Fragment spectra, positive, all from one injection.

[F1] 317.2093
123.113	14
161.128	19
163.108	39
173.131	26	C13H17+
175.117	18
187.111	23	C13H15O+
191.144	16	C13H19O+
197.131	24	C15H17+
211.148	38	C16H19+
215.144	127	C15H19O+
216.147	16
229.156	16	C16H21O+
233.115	17	C14H17O3+
243.208	46	C18H27+
253.192	115	C19H25+
254.195	18
255.211	44	C19H27+
256.177	17
261.149	45	C16H21O3+
262.153	18
271.203	238	C19H27O+
272.209	76
273.220	35	C19H29O+
280.258	27
299.199	64	C20H27O2+
300.199	16
301.209	19
317.210	999	C20H29O3+ (precursor)
Call: Ion formula probably C20H29O3+. Estimated probability 0.80. Retention 4.8 min.

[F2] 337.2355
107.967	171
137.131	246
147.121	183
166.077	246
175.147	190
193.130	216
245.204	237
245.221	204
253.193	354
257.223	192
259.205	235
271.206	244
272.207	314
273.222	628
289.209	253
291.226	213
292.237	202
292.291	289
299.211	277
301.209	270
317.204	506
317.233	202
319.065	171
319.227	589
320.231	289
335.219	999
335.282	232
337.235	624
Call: Likely formula C20H32O4 ([M+H]+, ion C20H33O4+). Retention 4.9 min.

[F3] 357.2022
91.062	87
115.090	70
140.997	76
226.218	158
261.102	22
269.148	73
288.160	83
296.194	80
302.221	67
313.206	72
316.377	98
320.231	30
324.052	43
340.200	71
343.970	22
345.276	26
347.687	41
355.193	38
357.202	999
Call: Ion formula C20H30NaO4+; adduct and structure open. Another ion of the same compound would help confirm this. Retention 4.9 min.

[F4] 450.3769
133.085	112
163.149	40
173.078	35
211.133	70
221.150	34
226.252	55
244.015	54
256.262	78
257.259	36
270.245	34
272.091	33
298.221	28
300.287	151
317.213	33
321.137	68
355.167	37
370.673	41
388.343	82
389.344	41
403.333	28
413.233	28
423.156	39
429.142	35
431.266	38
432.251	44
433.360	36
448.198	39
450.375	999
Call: Small ions: 163.149 C12H19+. Formula candidates: C24H52NO6+ (48% of fragment height). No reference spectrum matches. Retention 4.9 min.

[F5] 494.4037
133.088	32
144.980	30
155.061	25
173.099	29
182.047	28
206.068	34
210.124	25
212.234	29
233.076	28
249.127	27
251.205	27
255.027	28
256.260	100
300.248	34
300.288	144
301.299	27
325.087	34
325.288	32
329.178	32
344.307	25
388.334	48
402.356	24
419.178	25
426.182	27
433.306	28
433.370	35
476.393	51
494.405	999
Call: Ion formula probably C26H56NO7+. A better scan would help confirm this. Retention 4.9 min.

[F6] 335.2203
109.099	106
126.096	62
131.081	64
133.095	88
143.080	62
160.126	56
173.130	88
185.129	175
187.146	130	C14H19+
197.131	199
201.164	70	C15H21+
203.139	55
253.198	91
257.268	61
271.206	999	C19H27O+
272.206	58
273.225	145
282.728	83
289.215	324	C19H29O2+
290.217	77
308.236	77
316.793	56
317.208	486	C20H29O3+
318.217	246
333.173	66
333.201	184
333.242	64
335.221	947	C20H31O4+ (precursor)
Call: Likely formula C20H30O4 ([M+H]+, ion C20H31O4+). Estimated probability 0.83. Retention 4.9 min.

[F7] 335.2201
122.070	90
127.111	98	C8H15O+
133.102	89	C10H13+
159.107	73
171.125	93
173.133	246	C13H17+
181.099	67	C14H13+
187.149	116	C14H19+
193.120	99	C12H17O2+
197.137	107
210.147	69
215.140	168	C15H19O+
227.148	65
229.192	80	C17H25+
243.206	183
271.206	562	C19H27O+
271.261	64
272.212	155
289.213	131	C19H29O2+
291.190	62
299.200	235	C20H27O2+
301.230	62
317.210	847	C20H29O3+
317.263	80
318.211	301
319.230	103
333.177	115
335.219	999
Call: Likely formula C20H30O4 ([M+H]+, ion C20H31O4+). Estimated probability 0.75. Retention 4.9 min.

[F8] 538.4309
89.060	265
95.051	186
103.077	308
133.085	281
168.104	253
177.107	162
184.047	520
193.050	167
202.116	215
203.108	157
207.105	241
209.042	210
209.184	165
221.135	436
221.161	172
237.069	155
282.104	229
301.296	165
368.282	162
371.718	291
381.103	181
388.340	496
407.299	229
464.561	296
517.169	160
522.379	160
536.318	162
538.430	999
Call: Ion formula probably C28H60NO8+. A better scan would help confirm this. Retention 4.9 min.

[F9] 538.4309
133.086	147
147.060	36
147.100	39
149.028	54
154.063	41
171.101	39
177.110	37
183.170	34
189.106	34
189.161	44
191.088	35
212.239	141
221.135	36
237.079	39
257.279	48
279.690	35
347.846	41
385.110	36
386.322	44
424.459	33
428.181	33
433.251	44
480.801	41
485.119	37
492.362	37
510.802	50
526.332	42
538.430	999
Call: Ion formula probably C28H60NO8+. A better scan would help confirm this. Retention 5.0 min.

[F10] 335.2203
113.965	46
127.109	42
145.101	45	C11H13+
155.998	49
161.093	50
173.129	80
173.163	46
174.138	41
182.950	43
187.143	123
191.105	47	C12H15O2+
197.132	43
243.206	55
253.192	90	C19H25+
271.203	182	C19H27O+
272.212	235
273.217	52
287.198	108	C19H27O2+
287.230	47
289.212	220
297.183	53
299.196	166
315.188	54
317.209	999	C20H29O3+
318.213	269
319.226	50
333.200	58
335.217	157
Call: Likely formula C20H30O4 ([M+H]+, ion C20H31O4+). Estimated probability 0.82. Retention 5.0 min.

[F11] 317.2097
83.047	18	C5H7O+
109.106	17
119.096	18
133.102	18	C10H13+
147.115	23
169.102	26	C13H13+
173.093	17
173.133	72	C13H17+
185.130	23	C14H17+
187.150	28
197.130	19	C15H17+
199.146	58	C15H19+
201.162	32	C15H21+
211.149	19	C16H19+
213.122	21
215.144	63	C15H19O+
219.135	31
228.187	16
243.137	19	C16H19O2+
253.196	82	C19H25+
255.207	41	C19H27+
256.182	23
271.204	317	C19H27O+
272.209	67
273.218	42	C19H29O+
299.201	88	C20H27O2+
301.216	38
317.210	999	C20H29O3+ (precursor)
Call: Likely formula C20H28O3 ([M+H]+, ion C20H29O3+). Estimated probability 0.84. Retention 5.0 min.

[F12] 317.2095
107.085	12	C8H11+
123.117	16	C9H15+
147.117	16	C11H15+
149.096	10	C10H13O+
163.112	17	C11H15O+
173.131	12	C13H17+
175.111	21	C12H15O+
187.147	10	C14H19+
197.132	30	C15H17+
200.117	12
211.147	28	C16H19+
212.155	10
213.162	16	C16H21+
215.142	105	C15H19O+
216.142	12
229.155	12
233.119	16	C14H17O3+
243.204	22
253.194	74	C19H25+
254.198	11
255.214	12
256.186	15
261.149	27	C16H21O3+
271.207	207	C19H27O+
272.210	34
289.213	11	C19H29O2+
299.199	54	C20H27O2+
317.210	999	C20H29O3+ (precursor)
Call: Ion formula C20H29O3+; adduct and structure open. A better scan would help confirm this. Estimated probability 0.94. Retention 5.1 min.

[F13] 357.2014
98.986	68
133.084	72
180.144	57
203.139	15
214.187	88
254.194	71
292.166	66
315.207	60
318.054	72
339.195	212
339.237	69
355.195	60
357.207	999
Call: Ion formula probably C20H30NaO4+. A better scan would help confirm this. Retention 5.1 min.

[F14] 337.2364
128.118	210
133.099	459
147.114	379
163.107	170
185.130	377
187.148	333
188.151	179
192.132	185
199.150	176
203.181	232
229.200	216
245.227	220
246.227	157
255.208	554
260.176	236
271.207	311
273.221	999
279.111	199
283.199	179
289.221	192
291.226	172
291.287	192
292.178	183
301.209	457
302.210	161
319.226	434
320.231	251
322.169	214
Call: Losses from the precursor: H2O to 319.226, CH2O2 + H2O to 273.221. Formula candidates: C20H33O4+ (59% of fragment height). Assuming C20H33O4+: fragment formulas: 319.226 C20H31O3+, 273.221 C19H29O+, 271.207 C19H27O+, 255.208 C19H27+, 245.227 C18H29+, 203.181 C15H23+, 187.148 C14H19+, 133.099 C10H13+. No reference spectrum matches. Retention 5.1 min.

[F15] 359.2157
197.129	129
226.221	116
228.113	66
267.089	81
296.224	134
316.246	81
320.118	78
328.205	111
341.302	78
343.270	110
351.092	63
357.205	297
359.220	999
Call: Ion formula probably C20H32NaO4+. A better scan would help confirm this. Retention 5.1 min.

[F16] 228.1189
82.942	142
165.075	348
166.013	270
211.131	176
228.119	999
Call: Ion formula probably C9H19NNaO4+. Another ion of the same compound would help confirm this. Retention 5.2 min.

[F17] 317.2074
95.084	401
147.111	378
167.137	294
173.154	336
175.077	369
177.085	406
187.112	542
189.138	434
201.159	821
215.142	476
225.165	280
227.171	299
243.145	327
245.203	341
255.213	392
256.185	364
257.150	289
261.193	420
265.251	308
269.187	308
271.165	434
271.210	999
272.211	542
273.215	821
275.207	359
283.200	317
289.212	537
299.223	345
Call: Ion formula C20H29O3+; adduct and structure open. A better scan would help confirm this. Retention 5.2 min.

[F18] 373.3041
82.016	185
109.100	300	C8H13+
181.122	115	C11H17O2+
184.993	48
201.148	270	C11H21O3+
223.166	311	C9H23N2O4+
240.215	189
240.231	163	C15H30NO+
254.245	999	C16H32NO+
255.251	422
268.254	329
269.107	289
282.190	192
304.134	118
317.212	215
326.258	196
332.227	244
334.160	252
349.104	252
Call: [M+H]+ of C20H40N2O4; a weak lead is CCCCCCCCCCCCCC(=O)NCCN(CCO)CC(=O)O or something close to it. Class: Carboxylic acids and derivatives. A better scan would help confirm this. Estimated probability 0.56. Retention 5.2 min.
Chance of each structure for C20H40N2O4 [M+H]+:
  CCCCCCCCCCCCCC(=O)NCCN(CCO)CC(=O)O: 56%
  other: 44%

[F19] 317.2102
93.069	26	C7H9+
123.118	17	C9H15+
129.073	19
159.117	15	C12H15+
161.130	23
169.117	14
173.133	41	C13H17+
174.133	33
196.991	20
197.124	22
199.149	15	C15H19+
211.154	18
215.133	17
229.153	24
243.212	28	C18H27+
253.191	29
254.186	19
256.180	71
257.156	19	C17H21O2+
271.203	214	C19H27O+
271.244	16
272.207	51
273.219	30	C19H29O+
275.147	16
289.215	37	C19H29O2+
291.227	19
299.202	75	C20H27O2+
317.211	999	C20H29O3+ (precursor)
Call: Likely formula C20H28O3 ([M+H]+, ion C20H29O3+). Estimated probability 0.79. Retention 5.2 min.

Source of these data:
Source: Homo sapiens
Acquired on: maXis
Preparation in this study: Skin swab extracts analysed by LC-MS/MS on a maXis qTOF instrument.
Material: skin swab extract
Title: skin swabs
Tags: skin swabs, lesions
